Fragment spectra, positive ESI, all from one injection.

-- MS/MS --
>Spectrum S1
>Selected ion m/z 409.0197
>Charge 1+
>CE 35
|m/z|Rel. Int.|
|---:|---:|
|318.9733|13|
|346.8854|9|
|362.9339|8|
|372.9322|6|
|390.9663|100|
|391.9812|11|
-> Reads as inorganic or metal-containing ion. This scan alone may not settle the call. Retention 9.7 min.

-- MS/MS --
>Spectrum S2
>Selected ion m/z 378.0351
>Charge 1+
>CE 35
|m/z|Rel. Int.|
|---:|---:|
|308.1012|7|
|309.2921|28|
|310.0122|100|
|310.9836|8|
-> Reads as inorganic or metal-containing ion. This scan alone may not settle the call. Retention 9.9 min.

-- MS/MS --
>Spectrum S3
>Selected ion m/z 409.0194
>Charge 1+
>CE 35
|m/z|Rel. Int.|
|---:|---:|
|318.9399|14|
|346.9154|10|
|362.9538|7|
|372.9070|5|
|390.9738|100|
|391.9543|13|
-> Reads as inorganic or metal-containing ion. This scan alone may not settle the call. Retention 9.8 min.

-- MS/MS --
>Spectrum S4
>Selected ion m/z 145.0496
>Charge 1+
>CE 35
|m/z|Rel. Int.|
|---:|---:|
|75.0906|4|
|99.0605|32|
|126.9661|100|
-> Tentative composition C6H9O4+. This scan alone may not settle the call. Much of the strong signal is not assigned to this ion. Retention 9.4 min.

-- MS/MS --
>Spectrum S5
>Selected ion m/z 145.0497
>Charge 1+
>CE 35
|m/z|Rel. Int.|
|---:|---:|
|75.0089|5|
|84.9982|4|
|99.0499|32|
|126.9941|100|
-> Tentative composition C6H9O4+. This scan alone may not settle the call. Much of the strong signal is not assigned to this ion. Retention 9.5 min.

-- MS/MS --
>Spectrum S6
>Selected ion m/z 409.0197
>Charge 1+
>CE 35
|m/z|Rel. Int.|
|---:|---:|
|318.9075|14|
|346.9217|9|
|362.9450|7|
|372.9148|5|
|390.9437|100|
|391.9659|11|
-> Reads as inorganic or metal-containing ion. This scan alone may not settle the call. Retention 9.8 min.

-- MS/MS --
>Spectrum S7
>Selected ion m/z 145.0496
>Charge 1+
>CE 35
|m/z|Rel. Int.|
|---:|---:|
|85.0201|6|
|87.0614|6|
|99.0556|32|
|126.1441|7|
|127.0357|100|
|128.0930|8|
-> Tentative composition C6H9O4+. This scan alone may not settle the call. Retention 9.5 min.

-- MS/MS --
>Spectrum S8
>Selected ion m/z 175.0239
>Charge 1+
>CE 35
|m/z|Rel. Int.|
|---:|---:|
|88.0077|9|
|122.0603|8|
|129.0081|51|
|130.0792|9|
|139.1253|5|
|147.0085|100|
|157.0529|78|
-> Reads as inorganic or metal-containing ion. This scan alone may not settle the call. Retention 9.7 min.

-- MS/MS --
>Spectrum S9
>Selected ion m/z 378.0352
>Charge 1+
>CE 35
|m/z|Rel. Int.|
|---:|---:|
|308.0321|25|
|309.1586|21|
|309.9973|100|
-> Reads as inorganic or metal-containing ion. This scan alone may not settle the call. Retention 9.6 min.

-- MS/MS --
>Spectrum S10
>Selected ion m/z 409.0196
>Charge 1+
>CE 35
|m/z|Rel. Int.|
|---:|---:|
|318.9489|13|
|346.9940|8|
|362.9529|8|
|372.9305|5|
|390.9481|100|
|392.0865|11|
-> Reads as inorganic or metal-containing ion. This scan alone may not settle the call. Retention 9.8 min.

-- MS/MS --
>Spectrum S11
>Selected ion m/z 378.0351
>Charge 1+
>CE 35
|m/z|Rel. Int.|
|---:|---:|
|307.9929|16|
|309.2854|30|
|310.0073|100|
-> Reads as inorganic or metal-containing ion. This scan alone may not settle the call. Retention 9.5 min.

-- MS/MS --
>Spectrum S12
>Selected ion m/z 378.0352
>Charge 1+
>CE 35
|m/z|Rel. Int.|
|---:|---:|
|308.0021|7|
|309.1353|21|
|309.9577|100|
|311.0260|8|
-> Reads as inorganic or metal-containing ion. This scan alone may not settle the call. Retention 9.9 min.

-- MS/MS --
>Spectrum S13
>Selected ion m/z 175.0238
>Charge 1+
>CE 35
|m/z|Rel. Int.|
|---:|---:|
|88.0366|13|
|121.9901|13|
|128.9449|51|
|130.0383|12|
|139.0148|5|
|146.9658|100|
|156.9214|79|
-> Reads as inorganic or metal-containing ion. This scan alone may not settle the call. Retention 9.8 min.

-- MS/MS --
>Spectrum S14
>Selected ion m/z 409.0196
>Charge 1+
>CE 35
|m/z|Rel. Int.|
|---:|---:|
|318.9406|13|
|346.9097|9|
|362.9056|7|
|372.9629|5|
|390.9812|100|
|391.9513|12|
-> Reads as inorganic or metal-containing ion. This scan alone may not settle the call. Retention 9.7 min.

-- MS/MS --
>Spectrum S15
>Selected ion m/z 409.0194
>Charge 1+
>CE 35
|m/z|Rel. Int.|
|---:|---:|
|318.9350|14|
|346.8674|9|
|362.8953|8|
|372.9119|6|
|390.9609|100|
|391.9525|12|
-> Reads as inorganic or metal-containing ion. Retention 9.9 min.

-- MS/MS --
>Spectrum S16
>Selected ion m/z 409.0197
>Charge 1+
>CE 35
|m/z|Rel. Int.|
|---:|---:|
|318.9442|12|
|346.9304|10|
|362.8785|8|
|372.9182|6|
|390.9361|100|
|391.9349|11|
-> Reads as inorganic or metal-containing ion. This scan alone may not settle the call. Retention 9.6 min.

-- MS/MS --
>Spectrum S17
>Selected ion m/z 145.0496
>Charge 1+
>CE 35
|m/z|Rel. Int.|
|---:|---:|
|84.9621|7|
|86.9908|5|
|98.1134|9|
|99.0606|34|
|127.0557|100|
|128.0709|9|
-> Tentative composition C6H9O4+. This scan alone may not settle the call. Much of the strong signal is not assigned to this ion. Retention 9.5 min.

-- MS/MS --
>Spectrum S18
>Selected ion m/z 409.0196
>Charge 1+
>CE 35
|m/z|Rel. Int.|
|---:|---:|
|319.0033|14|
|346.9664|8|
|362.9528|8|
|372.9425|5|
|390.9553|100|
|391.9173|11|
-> Reads as inorganic or metal-containing ion. Retention 9.8 min.

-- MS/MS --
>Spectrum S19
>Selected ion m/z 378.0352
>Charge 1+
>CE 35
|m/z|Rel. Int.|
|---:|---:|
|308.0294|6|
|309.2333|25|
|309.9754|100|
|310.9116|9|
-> Reads as inorganic or metal-containing ion. This scan alone may not settle the call. Retention 9.6 min.

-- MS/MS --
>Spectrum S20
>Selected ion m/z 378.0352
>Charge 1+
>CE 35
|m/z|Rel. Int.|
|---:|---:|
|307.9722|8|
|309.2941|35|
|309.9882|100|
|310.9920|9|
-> Reads as inorganic or metal-containing ion. This scan alone may not settle the call. Retention 9.4 min.

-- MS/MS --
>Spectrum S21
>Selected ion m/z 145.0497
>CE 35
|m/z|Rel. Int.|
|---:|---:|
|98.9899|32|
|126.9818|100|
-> Tentative composition C6H9O4+. This scan alone may not settle the call. Much of the strong signal is not assigned to this ion. Retention 9.9 min.

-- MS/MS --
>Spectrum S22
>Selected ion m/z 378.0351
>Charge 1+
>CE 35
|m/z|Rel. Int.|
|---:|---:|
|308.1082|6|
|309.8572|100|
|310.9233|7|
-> Reads as inorganic or metal-containing ion. This scan alone may not settle the call. Retention 9.9 min.

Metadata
Listed for the study as a whole: Jatropha curcas, blank sample
MS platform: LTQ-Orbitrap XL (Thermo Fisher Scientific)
Sample metadata: tissue: fruit; organism: Jatropha curcas; isolate: KDRI2022_SE15_JC0004; dev stage: stage 4
Study: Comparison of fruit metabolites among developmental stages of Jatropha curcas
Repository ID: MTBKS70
